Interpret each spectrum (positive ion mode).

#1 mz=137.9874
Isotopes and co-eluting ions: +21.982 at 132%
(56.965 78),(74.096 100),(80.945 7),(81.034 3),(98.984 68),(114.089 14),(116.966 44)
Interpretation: Reads as inorganic or metal-containing ion. Retention time: 7.4 min. Collision energy 40.

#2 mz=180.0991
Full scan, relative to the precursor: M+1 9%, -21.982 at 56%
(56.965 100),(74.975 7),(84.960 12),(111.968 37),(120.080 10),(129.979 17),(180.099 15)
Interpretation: Composition C8H15NNaO2+; not identified further. Another ion of the same compound would help confirm this. Much of the strong signal is not assigned to this ion. Retention time: 7.5 min. Collision energy 40.

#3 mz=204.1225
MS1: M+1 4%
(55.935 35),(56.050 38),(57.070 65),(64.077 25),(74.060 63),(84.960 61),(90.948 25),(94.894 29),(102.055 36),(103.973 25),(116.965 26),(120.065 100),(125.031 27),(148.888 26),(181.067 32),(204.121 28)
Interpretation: Composition C9H18NO4+; not identified further. Retention time: 7.5 min. Collision energy 40.

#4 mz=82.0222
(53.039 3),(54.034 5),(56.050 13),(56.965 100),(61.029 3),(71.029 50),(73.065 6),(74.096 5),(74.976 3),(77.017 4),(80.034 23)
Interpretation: Formula: undetermined. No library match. The spectrum may be mixed. Retention time: 7.6 min. Collision energy 40.

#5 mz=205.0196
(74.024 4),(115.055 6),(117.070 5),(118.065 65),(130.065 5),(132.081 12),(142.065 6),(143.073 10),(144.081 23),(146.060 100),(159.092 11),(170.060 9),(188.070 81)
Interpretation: Formula: undetermined. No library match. The spectrum may be mixed. Retention time: 7.7 min. Collision energy 40.

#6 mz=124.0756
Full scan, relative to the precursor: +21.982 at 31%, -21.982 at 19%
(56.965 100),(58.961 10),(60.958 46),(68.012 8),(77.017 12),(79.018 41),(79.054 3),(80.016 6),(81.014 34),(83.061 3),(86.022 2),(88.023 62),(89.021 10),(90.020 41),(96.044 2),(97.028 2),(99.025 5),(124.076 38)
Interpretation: Tentative composition C7H10NO+. The call may need more than this one scan. Much of the strong signal is not assigned to this ion. Retention time: 7.7 min. Collision energy 40.

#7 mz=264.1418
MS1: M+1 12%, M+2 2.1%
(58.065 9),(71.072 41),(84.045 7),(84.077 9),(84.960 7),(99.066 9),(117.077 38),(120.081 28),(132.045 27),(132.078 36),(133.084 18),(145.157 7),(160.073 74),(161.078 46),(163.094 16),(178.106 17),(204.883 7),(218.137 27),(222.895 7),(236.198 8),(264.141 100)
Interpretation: Losses from the precursor: CH2O2 to 218.137. Formula: undetermined. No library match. Retention time: 7.7 min. Collision energy 40.

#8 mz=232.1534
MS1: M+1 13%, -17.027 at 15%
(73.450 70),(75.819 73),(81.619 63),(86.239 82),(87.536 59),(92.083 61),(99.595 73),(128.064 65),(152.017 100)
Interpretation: Tentative composition C11H22NO4+. Much of the strong signal is not assigned to this ion. Retention time: 7.9 min. Collision energy 40.

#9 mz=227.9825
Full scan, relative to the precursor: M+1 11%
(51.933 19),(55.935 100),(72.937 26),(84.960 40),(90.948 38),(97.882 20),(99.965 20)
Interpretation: Reads as inorganic or metal-containing ion. Retention time: 8.0 min. Collision energy 40.

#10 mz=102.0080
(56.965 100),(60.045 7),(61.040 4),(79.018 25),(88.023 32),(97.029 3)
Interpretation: Formula: undetermined. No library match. The spectrum may be mixed. Retention time: 8.2 min. Collision energy 40.

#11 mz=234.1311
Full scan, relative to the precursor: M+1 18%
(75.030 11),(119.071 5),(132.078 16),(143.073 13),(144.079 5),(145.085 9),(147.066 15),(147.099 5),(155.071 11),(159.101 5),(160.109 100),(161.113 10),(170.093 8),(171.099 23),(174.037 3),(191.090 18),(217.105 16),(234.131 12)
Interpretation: Losses from the precursor: NH3 to 217.105. Formula: undetermined. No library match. Retention time: 8.2 min. Collision energy 40.

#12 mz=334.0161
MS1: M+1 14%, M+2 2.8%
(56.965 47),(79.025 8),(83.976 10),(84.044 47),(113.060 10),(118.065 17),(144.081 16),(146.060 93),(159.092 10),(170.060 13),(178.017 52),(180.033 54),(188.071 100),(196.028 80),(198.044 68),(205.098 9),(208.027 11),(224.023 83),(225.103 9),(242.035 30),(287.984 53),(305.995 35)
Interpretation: Formula: undetermined. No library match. Retention time: 8.3 min. Collision energy 40.

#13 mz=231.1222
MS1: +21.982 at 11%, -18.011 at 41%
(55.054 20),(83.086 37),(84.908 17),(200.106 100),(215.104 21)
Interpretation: Formula: undetermined. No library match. Retention time: 8.3 min. Collision energy 40.

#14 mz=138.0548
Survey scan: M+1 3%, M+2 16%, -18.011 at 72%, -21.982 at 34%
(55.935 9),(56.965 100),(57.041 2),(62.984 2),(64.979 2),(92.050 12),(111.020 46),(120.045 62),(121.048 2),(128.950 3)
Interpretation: Composition C7H8NO2+; not identified further. Much of the strong signal is not assigned to this ion. Retention time: 8.7 min. Collision energy 40.

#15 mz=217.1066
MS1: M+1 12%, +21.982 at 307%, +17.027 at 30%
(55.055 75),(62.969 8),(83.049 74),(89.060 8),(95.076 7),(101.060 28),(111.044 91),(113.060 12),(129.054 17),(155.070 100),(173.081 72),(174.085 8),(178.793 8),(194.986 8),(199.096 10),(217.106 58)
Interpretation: Ion C10H17O5+, likely [M+H]+ of C10H16O5; structure open. Retention time: 8.9 min. Collision energy 40.
Candidates, with the chance of each: 0.30 Lactone G (AA-DEG), O=C1CCCCC(=O)OCCOCCO1 as [M+H]+; 0.14 bis(2-hydroxyethyl) hexanedioate, O=C(CCCCC(=O)OCCO)OCCO as [M+H-H2O]+; 0.56 not listed
Peaks: 217.106 precursor; 199.096 C10H15O4+ (H2O lost); 173.081 C8H13O4+ (C2H4O lost); 155.070 C8H11O3+ (C2H6O2 lost); 129.054 C6H9O3+ (C4H8O2 lost); 113.060 C6H9O2+; 111.044 C6H7O2+; 101.060 C5H9O2+; 89.060 C4H9O2+; 83.049 C5H7O+; 55.055 C4H7+

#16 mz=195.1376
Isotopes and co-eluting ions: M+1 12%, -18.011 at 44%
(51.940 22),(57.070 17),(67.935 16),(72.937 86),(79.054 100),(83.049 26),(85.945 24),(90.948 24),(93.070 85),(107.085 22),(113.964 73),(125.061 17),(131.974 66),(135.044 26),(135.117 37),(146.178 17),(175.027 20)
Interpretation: Composition C12H19O2+; not identified further. Much of the strong signal is not assigned to this ion. Retention time: 9.2 min. Collision energy 40.

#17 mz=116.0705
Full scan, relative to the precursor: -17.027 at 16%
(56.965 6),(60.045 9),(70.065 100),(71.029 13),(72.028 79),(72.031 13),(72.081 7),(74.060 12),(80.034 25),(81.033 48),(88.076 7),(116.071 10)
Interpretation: [M+H]+ of C5H9NO2; probably Proline, O=C(O)C1CCCN1 or a near isomer. Likely class: Carboxylic acids and derivatives. Retention time: 9.4 min. Collision energy 40.
Candidates for C5H9NO2 [M+H]+, with the chance of each: 0.42 Proline, O=C(O)C1CCCN1; 0.58 not listed
Peaks: 116.071 precursor; 88.076 C4H10NO+ (CO lost); 81.033 C5H5O+ (H2O + NH3 lost); 74.060 C3H8NO+ (C2H2O lost); 72.081 C4H10N+ (CO2 lost); 70.065 C4H8N+ (CH2O2 lost); 60.045 C2H6NO+ (C3H4O lost)

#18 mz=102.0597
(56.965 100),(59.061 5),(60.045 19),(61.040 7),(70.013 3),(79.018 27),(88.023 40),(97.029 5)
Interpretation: Formula: undetermined. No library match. The spectrum may be mixed. Retention time: 9.5 min. Collision energy 40.

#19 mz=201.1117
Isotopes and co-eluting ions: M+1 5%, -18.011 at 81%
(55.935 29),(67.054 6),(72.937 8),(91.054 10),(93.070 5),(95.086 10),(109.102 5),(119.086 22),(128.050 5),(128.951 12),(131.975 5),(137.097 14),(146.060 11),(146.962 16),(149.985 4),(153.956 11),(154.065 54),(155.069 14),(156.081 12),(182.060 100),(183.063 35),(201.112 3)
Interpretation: Tentative composition C10H17O4+. The call may need more than this one scan. Much of the strong signal is not assigned to this ion. Retention time: 9.6 min. Collision energy 40.

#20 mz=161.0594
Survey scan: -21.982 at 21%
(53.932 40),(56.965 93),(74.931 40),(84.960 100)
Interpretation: Tentative composition C10H9O2+. Much of the strong signal is not assigned to this ion. Retention time: 9.6 min. Collision energy 40.

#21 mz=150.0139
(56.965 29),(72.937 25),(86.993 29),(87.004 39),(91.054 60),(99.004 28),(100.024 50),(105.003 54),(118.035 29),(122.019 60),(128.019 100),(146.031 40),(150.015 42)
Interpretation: Losses from the precursor: CO to 122.019. Formula: undetermined. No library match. The spectrum may be mixed. Retention time: 9.6 min. Collision energy 40.

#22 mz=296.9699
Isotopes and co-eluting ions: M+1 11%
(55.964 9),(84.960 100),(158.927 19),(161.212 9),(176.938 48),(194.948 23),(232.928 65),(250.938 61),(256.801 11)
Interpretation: Reads as inorganic or metal-containing ion. Retention time: 9.8 min. Collision energy 40.

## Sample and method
Species: Canis lupus familiaris
Mass spectrometer: Thermo Q Exactive Orbitrap
Material: serum
This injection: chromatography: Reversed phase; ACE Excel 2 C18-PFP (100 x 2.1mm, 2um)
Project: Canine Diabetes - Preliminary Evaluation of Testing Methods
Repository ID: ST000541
